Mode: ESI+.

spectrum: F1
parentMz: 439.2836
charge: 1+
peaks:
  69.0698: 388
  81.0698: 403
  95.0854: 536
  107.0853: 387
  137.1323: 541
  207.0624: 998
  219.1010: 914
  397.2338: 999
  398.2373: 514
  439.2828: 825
C28H39O4+; most likely C28H38O4 as [M+H]+. No structure assigned. This scan alone may not settle the call. Retention 417 s.
Peak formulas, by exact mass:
  439.2828 C28H39O4+ precursor
  219.1010 C13H15O3+
  137.1323 C10H17+
  107.0853 C8H11+
  95.0854 C7H11+
  81.0698 C6H9+
  69.0698 C5H9+

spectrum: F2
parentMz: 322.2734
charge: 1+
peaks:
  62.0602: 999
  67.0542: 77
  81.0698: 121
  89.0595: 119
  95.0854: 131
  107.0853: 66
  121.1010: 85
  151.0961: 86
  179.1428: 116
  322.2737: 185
Tentatively the lipid NAE 18:3 (C20H35NO2, [M+H]+). Retention 415 s.
Peak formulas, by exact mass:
  322.2737 C20H36NO2+ precursor
  179.1428 C12H19O+
  107.0853 C8H11+
  95.0854 C7H11+
  81.0698 C6H9+
  67.0542 C5H7+
  62.0602 C2H8NO+

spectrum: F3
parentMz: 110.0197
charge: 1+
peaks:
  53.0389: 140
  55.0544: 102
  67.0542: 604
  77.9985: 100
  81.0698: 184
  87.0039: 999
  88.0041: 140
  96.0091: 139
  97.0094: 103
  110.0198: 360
Probably not a sample metabolite as such: magnesium adduct ion, MgC2H4N3O+. This scan alone may not settle the call. Retention 429 s.

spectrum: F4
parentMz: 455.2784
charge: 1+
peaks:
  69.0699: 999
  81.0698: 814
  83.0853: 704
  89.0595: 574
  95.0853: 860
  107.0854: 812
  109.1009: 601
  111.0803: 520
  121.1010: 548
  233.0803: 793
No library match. Formula: undetermined. By mass alone: 111.0803 C7H11O+, 109.1009 C8H13+, 107.0854 C8H11+, 95.0853 C7H11+, 89.0595 C4H9O2+, 83.0853 C6H11+, 81.0698 C6H9+, 69.0699 C5H9+. Commonly read as 89.0595 (polyethylene glycol unit), though other structures fit. Retention 415 s.

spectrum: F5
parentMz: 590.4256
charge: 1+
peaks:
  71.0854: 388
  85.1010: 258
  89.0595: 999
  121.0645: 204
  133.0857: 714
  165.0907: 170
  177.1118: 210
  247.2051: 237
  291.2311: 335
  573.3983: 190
Tentatively CCCCCCCCCc1ccc(OCCOCCOCCOCCOCCOCCOCCOCCO)cc1 or a related isomer (C31H56O9, [M+NH4]+). Likely class: Phenol ethers. Retention 424 s.
Peak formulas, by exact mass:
  573.3983 C31H57O9+ (NH3 lost)
  291.2311 C19H31O2+
  247.2051 C17H27O+
  165.0907 C10H13O2+
  121.0645 C8H9O+
  85.1010 C6H13+
  71.0854 C5H11+
Candidates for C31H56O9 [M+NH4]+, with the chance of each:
  CCCCCCCCCc1ccc(OCCOCCOCCOCCOCCOCCOCCOCCO)cc1 30%
  CCCCCCC(C)(C)c1ccc(OCCOCCOCCOCCOCCOCCOCCOCCO)cc1 20%
  none of these 50%

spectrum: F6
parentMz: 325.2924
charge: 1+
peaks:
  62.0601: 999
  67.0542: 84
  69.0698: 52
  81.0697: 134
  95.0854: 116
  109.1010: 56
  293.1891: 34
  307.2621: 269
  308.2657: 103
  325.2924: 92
Tentatively the lipid NAE 18:2 (C20H37NO2, [M+H]+). What was isolated is the M+1 isotope of that ion. Retention 400 s.

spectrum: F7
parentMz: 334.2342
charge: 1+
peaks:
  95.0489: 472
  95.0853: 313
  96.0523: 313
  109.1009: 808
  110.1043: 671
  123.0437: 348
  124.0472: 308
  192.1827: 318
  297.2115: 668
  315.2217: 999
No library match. Formula: undetermined. By mass alone: 123.0437 C7H7O2+, 109.1009 C8H13+, 95.0853 C7H11+, 95.0489 C6H7O+. Retention 423 s.

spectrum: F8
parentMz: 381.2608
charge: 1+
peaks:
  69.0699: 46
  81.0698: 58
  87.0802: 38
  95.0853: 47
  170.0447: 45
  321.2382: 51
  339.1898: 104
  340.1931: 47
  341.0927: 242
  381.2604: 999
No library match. Formula: undetermined. By mass alone: 170.0447 C7H8NO4+, 95.0853 C7H11+, 87.0802 C5H11O+, 81.0698 C6H9+, 69.0699 C5H9+. Retention 405 s.

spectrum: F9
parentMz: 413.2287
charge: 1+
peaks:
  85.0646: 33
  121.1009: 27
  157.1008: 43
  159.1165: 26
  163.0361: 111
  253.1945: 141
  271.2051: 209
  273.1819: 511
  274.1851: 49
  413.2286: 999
C23H34NaO5+; most likely C23H34O5 as [M+Na]+. No structure assigned. Retention 403 s.
Peak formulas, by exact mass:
  413.2286 C23H34NaO5+ precursor
  273.1819 C16H26NaO2+
  271.2051 C19H27O+
  253.1945 C19H25+
  163.0361 C7H8NaO3+
  159.1165 C12H15+
  157.1008 C12H13+
  85.0646 C5H9O+

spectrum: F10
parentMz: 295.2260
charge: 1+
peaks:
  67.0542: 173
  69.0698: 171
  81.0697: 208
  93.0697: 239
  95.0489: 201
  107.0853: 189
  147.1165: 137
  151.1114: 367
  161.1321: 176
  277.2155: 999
Tentatively the lipid FA 18:3;O (C18H30O3, [M+H]+). Retention 412 s.
Peak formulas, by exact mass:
  277.2155 C18H29O2+ (H2O lost)
  161.1321 C12H17+
  151.1114 C10H15O+
  147.1165 C11H15+
  107.0853 C8H11+
  95.0489 C6H7O+
  93.0697 C7H9+
  81.0697 C6H9+
  69.0698 C5H9+
  67.0542 C5H7+

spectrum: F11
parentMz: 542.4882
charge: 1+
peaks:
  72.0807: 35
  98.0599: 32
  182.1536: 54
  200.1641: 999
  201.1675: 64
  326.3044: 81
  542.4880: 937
Best ion formula, uncertain: C31H64N3O4+. Retention 419 s.
Peak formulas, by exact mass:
  542.4880 C31H64N3O4+ precursor
  326.3044 C20H40NO2+
  200.1641 C11H22NO2+
  182.1536 C11H20NO+

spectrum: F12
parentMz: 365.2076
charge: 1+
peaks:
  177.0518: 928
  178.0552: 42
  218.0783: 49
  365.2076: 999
C22H30NaO3+; most likely C22H30O3 as [M+Na]+. No structure assigned. Retention 423 s.
Peak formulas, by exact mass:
  365.2076 C22H30NaO3+ precursor
  177.0518 C8H10NaO3+

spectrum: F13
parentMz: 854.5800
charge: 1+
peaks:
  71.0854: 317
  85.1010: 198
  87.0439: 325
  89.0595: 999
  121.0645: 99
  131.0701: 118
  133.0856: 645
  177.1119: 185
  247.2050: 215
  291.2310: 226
Tentatively CCCCCCCCCc1ccc(OCCOCCOCCOCCOCCOCCOCCOCCOCCOCCOCCOCCOCCOCCO)cc1 or a related isomer (C43H80O15, [M+NH4]+). Likely class: Phenol ethers. Retention 419 s.
Peak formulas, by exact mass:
  291.2310 C19H31O2+
  247.2050 C17H27O+
  177.1119 C8H17O4+
  133.0856 C6H13O3+
  131.0701 C6H11O3+
  121.0645 C8H9O+
  89.0595 C4H9O2+
  87.0439 C4H7O2+
  85.1010 C6H13+
  71.0854 C5H11+
Candidates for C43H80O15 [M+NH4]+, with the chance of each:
  CCCCCCCCCc1ccc(OCCOCCOCCOCCOCCOCCOCCOCCOCCOCCOCCOCCOCCOCCO)cc1 33%
  CCC(C)CCC(CC)c1ccc(OCCOCCOCCOCCOCCOCCOCCOCCOCCOCCOCCOCCOCCOCCO)cc1 6%
  CCCCCCC(C)(C)c1ccc(OCCOCCOCCOCCOCCOCCOCCOCCOCCOCCOCCOCCOCCOCCO)cc1 4%
  none of these 57%

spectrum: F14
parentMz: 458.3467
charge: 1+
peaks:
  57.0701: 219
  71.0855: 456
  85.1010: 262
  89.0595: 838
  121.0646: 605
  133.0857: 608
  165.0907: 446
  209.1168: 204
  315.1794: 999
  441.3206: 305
Tentatively CCCCCCCCCc1ccc(OCCOCCOCCOCCOCCO)cc1 or a related isomer (C25H44O6, [M+NH4]+). Likely class: Benzene and substituted derivatives. Retention 427 s.
Peak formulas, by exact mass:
  441.3206 C25H45O6+ (NH3 lost)
  315.1794 C16H27O6+
  209.1168 C12H17O3+
  165.0907 C10H13O2+
  121.0646 C8H9O+
  85.1010 C6H13+
  71.0855 C5H11+
  57.0701 C4H9+
Candidates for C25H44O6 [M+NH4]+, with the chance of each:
  CCCCCCC(C)(C)c1ccc(OCCOCCOCCOCCOCCO)cc1 28%
  CCCCCCCCCc1ccc(OCCOCCOCCOCCOCCO)cc1 14%
  none of these 58%

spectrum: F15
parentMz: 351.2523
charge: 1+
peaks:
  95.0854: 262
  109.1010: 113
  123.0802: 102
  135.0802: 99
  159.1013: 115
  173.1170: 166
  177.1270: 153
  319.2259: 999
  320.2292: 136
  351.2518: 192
C21H35O4+; most likely C21H34O4 as [M+H]+. No structure assigned. Retention 416 s.
Peak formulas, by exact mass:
  351.2518 C21H35O4+ precursor
  319.2259 C20H31O3+ (CH4O lost)
  177.1270 C12H17O+
  173.1170 C9H17O3+
  159.1013 C8H15O3+
  135.0802 C9H11O+
  123.0802 C8H11O+
  109.1010 C8H13+
  95.0854 C7H11+

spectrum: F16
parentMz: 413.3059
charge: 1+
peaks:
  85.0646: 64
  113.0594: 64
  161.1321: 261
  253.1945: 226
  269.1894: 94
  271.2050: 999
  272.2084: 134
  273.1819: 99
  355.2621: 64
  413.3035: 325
C27H41O3+; most likely C27H40O3 as [M+H]+. No structure assigned. Retention 409 s.
Peak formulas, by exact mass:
  413.3035 C27H41O3+ precursor
  355.2621 C24H35O2+ (C3H6O lost)
  271.2050 C19H27O+
  269.1894 C19H25O+
  253.1945 C19H25+
  161.1321 C12H17+
  113.0594 C6H9O2+
  85.0646 C5H9O+

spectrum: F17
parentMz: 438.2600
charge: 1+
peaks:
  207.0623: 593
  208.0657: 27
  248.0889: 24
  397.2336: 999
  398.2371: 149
C25H37NNaO4+; most likely C25H37NO4 as [M+Na]+. No structure assigned. This ion alone may not settle the call. Retention 402 s.
Peak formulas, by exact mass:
  397.2336 C23H34NaO4+ (C2H3N lost)
  207.0623 C9H12NaO4+

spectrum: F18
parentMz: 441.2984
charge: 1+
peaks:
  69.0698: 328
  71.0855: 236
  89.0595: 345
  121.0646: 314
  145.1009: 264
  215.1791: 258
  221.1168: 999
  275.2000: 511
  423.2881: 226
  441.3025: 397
The ion is C28H41O4+. This scan alone may not settle the call. Retention 428 s.
Peak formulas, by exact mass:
  441.3025 C28H41O4+ precursor
  423.2881 C28H39O3+ (H2O lost)
  275.2000 C18H27O2+
  221.1168 C13H17O3+
  215.1791 C16H23+
  145.1009 C11H13+
  121.0646 C8H9O+
  71.0855 C5H11+
  69.0698 C5H9+

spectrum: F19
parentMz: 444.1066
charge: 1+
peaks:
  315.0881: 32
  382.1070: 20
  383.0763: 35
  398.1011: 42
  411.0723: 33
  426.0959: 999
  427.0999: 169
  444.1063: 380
C25H18NO7+; most likely C25H17NO7 as [M+H]+. No structure assigned. Retention 406 s.
Peak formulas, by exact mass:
  444.1063 C25H18NO7+ precursor
  426.0959 C25H16NO6+ (H2O lost)
  398.1011 C24H16NO5+ (CH2O2 lost)
Candidates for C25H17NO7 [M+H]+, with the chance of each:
  COc1ccc2c3c(n(-c4ccc(O)c(C(=O)O)c4)c(=O)c2c1OC)-c1ccccc1C3=O 35%
  none of these 65%

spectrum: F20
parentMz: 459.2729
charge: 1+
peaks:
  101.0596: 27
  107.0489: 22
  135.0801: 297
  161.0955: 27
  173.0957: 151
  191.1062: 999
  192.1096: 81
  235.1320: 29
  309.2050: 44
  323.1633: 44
[M+H]+ of C27H38O6, probably CCCCOCCOCC(O)COc1ccc(C(C)(C)c2ccc(OCC3CO3)cc2)cc1. Likely class: Benzene and substituted derivatives. Retention 403 s.
Peak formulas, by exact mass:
  309.2050 C18H29O4+
  191.1062 C12H15O2+
  173.0957 C12H13O+
  135.0801 C9H11O+
Candidates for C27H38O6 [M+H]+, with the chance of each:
  CCCCOCCOCC(O)COc1ccc(C(C)(C)c2ccc(OCC3CO3)cc2)cc1 71%
  none of these 29%

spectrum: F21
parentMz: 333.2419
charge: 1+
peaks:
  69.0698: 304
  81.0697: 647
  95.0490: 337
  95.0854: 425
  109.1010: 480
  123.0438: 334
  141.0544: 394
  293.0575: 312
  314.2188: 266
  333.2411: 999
C21H33O3+; most likely C21H32O3 as [M+H]+. No structure assigned. Retention 406 s.
Peak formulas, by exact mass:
  333.2411 C21H33O3+ precursor
  141.0544 C7H9O3+
  123.0438 C7H7O2+
  109.1010 C8H13+
  95.0854 C7H11+
  95.0490 C6H7O+
  81.0697 C6H9+
  69.0698 C5H9+
Candidates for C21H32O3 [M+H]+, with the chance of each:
  Methoxycoronarin D, C=C1CCC2C(C)(C)CCCC2(C)C1CC=C1CC(OC)OC1=O 38%
  C=C1CCC2C(C)(C)CCCC2(C)C1CC=C(C=O)CC(=O)OC 6%
  C=C1CCC2C(C)(C)CCCC2(C)C1CCC1=CC(OC)OC1=O 3%
  none of these 53%

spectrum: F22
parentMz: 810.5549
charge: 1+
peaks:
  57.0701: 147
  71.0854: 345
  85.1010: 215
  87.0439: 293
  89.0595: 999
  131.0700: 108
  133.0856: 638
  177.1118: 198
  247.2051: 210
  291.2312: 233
Tentatively CCCCCCCCCc1ccc(OCCOCCOCCOCCOCCOCCOCCOCCOCCOCCOCCOCCOCCO)cc1 or a related isomer (C41H76O14, [M+NH4]+). Retention 420 s.
Peak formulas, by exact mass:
  291.2312 C19H31O2+
  247.2051 C17H27O+
  177.1118 C8H17O4+
  133.0856 C6H13O3+
  131.0700 C6H11O3+
  89.0595 C4H9O2+
  87.0439 C4H7O2+
  85.1010 C6H13+
  71.0854 C5H11+
  57.0701 C4H9+
Candidates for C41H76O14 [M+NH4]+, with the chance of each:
  CCCCCCCCCc1ccc(OCCOCCOCCOCCOCCOCCOCCOCCOCCOCCOCCOCCOCCO)cc1 23%
  CCCCCCC(C)(C)c1ccc(OCCOCCOCCOCCOCCOCCOCCOCCOCCOCCOCCOCCOCCO)cc1 5%
  CCC(C)CCC(CC)c1ccc(OCCOCCOCCOCCOCCOCCOCCOCCOCCOCCOCCOCCOCCO)cc1 5%
  CCCCCC(C)(CC)c1ccc(OCCOCCOCCOCCOCCOCCOCCOCCOCCOCCOCCOCCOCCO)cc1 3%
  none of these 64%

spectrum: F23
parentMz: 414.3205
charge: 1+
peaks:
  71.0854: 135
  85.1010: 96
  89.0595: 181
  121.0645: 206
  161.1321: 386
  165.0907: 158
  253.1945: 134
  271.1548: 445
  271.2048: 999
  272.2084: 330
The ion is C23H44NO5+. This scan alone may not settle the call. Retention 428 s.

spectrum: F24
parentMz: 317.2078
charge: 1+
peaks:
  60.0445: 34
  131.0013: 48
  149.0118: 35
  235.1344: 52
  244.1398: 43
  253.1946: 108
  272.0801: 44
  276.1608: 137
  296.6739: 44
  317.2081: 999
Best ion formula, uncertain: C18H30NaO3+. This scan alone may not settle the call. Retention 401 s.

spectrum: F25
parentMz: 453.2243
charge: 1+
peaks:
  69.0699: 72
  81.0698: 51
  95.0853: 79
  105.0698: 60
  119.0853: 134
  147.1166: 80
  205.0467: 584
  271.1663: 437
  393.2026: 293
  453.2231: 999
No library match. Formula: undetermined. Mass differences fit C2H4O2 to 393.2026. By mass alone: 147.1166 C11H15+, 119.0853 C9H11+, 105.0698 C8H9+, 95.0853 C7H11+, 81.0698 C6H9+, 69.0699 C5H9+. Retention 408 s.

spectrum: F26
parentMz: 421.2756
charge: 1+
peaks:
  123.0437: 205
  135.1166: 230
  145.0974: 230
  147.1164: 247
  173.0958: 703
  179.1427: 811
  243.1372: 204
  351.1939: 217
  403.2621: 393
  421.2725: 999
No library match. Formula: undetermined. By mass alone: 147.1164 C11H15+, 145.0974 C6H13N2O2+, 135.1166 C10H15+, 123.0437 C7H7O2+. Retention 406 s.

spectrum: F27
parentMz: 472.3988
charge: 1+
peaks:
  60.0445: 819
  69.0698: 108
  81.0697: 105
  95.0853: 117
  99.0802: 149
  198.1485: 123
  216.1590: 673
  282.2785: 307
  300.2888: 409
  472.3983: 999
Tentatively the lipid Cer 27:1;O4 (C27H53NO5, [M+H]+). Retention 404 s.
Peak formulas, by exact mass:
  472.3983 C27H54NO5+ precursor
  300.2888 C18H38NO2+
  282.2785 C18H36NO+
  216.1590 C11H22NO3+
  198.1485 C11H20NO2+
  99.0802 C6H11O+
  95.0853 C7H11+
  81.0697 C6H9+
  69.0698 C5H9+
  60.0445 C2H6NO+

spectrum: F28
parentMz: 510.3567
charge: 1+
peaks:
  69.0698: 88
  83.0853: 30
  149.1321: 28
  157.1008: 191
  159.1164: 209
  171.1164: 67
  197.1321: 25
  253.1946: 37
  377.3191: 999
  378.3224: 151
Best ion formula, uncertain: C32H48NO4+. Retention 405 s.
Peak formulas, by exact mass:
  377.3191 C28H41+
  171.1164 C13H15+
  159.1164 C12H15+
  157.1008 C12H13+
  69.0698 C5H9+

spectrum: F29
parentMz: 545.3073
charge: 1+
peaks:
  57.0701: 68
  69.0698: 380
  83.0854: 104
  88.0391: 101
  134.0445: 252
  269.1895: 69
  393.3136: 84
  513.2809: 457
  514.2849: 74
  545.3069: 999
Best ion formula, uncertain: C29H46NaO8+. Retention 402 s.
Peak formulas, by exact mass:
  545.3069 C29H46NaO8+ precursor
  513.2809 C28H42NaO7+ (CH4O lost)
  393.3136 C28H41O+
  269.1895 C19H25O+
  83.0854 C6H11+
  69.0698 C5H9+
  57.0701 C4H9+

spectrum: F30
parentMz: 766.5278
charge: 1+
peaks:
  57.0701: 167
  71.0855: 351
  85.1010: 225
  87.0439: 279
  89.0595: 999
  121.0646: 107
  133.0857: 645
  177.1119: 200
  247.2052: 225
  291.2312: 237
Tentatively CCCCCCCCCc1ccc(OCCOCCOCCOCCOCCOCCOCCOCCOCCOCCOCCOCCO)cc1 or a related isomer (C39H72O13, [M+NH4]+). Retention 420 s.
Peak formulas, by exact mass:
  291.2312 C19H31O2+
  247.2052 C17H27O+
  177.1119 C8H17O4+
  133.0857 C6H13O3+
  121.0646 C8H9O+
  89.0595 C4H9O2+
  87.0439 C4H7O2+
  85.1010 C6H13+
  71.0855 C5H11+
  57.0701 C4H9+
Candidates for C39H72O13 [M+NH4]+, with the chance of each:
  CCCCCCCCCc1ccc(OCCOCCOCCOCCOCCOCCOCCOCCOCCOCCOCCOCCO)cc1 33%
  CCCCCCC(C)(C)c1ccc(OCCOCCOCCOCCOCCOCCOCCOCCOCCOCCOCCOCCO)cc1 4%
  none of these 63%

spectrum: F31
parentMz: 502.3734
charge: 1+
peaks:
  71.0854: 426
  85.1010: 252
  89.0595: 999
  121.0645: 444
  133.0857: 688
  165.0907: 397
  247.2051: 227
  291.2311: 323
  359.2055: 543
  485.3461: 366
Tentatively CCCCCCCCCc1ccc(OCCOCCOCCOCCOCCOCCO)cc1 or a related isomer (C27H48O7, [M+NH4]+). Likely class: Benzene and substituted derivatives. Retention 427 s.
Peak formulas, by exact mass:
  485.3461 C27H49O7+ (NH3 lost)
  359.2055 C18H31O7+
  247.2051 C17H27O+
  165.0907 C10H13O2+
  121.0645 C8H9O+
  85.1010 C6H13+
  71.0854 C5H11+
Candidates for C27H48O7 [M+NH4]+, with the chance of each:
  CCCCCCC(C)(C)c1ccc(OCCOCCOCCOCCOCCOCCO)cc1 21%
  CCCCCCCCCc1ccc(OCCOCCOCCOCCOCCOCCO)cc1 14%
  none of these 65%

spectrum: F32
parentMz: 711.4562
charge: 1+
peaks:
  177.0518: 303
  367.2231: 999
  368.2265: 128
Best ion formula, uncertain: C44H64NaO6+. Likely class: Prenol lipids. Retention 429 s.
Peak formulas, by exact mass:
  367.2231 C22H32NaO3+
  177.0518 C8H10NaO3+

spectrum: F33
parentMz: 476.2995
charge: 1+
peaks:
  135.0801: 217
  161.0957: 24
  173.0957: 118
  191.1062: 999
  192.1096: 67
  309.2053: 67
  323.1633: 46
[M+NH4]+ of C27H38O6, probably CCCCOCCOCC(O)COc1ccc(C(C)(C)c2ccc(OCC3CO3)cc2)cc1. Likely class: Benzene and substituted derivatives. Retention 403 s.
Peak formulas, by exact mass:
  309.2053 C18H29O4+
  191.1062 C12H15O2+
  173.0957 C12H13O+
  135.0801 C9H11O+
Candidates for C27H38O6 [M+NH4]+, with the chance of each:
  CCCCOCCOCC(O)COc1ccc(C(C)(C)c2ccc(OCC3CO3)cc2)cc1 78%
  none of these 22%

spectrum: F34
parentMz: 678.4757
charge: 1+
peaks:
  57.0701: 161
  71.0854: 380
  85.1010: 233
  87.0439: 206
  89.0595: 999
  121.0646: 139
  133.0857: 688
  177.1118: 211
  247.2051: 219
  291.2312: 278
Tentatively CCCCCCCCCc1ccc(OCCOCCOCCOCCOCCOCCOCCOCCOCCOCCO)cc1 or a related isomer (C35H64O11, [M+NH4]+). Likely class: Phenol ethers. Retention 423 s.
Peak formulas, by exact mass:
  291.2312 C19H31O2+
  247.2051 C17H27O+
  177.1118 C8H17O4+
  133.0857 C6H13O3+
  121.0646 C8H9O+
  89.0595 C4H9O2+
  87.0439 C4H7O2+
  85.1010 C6H13+
  71.0854 C5H11+
  57.0701 C4H9+
Candidates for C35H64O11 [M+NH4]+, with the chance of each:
  CCCCCCCCCc1ccc(OCCOCCOCCOCCOCCOCCOCCOCCOCCOCCO)cc1 18%
  CCCCCCC(C)(C)c1ccc(OCCOCCOCCOCCOCCOCCOCCOCCOCCOCCO)cc1 14%
  CC(C)CC(C)CC(C)c1ccc(OCCOCCOCCOCCOCCOCCOCCOCCOCCOCCO)cc1 6%
  none of these 62%

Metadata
Organism or sample type: Alternaria
Instrument: Q Exactive
This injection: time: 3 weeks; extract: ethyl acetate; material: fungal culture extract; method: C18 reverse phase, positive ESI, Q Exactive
Data set: Chemical and Genetic Fungal Diversity
Tags: LCMS, ALTERNARIA
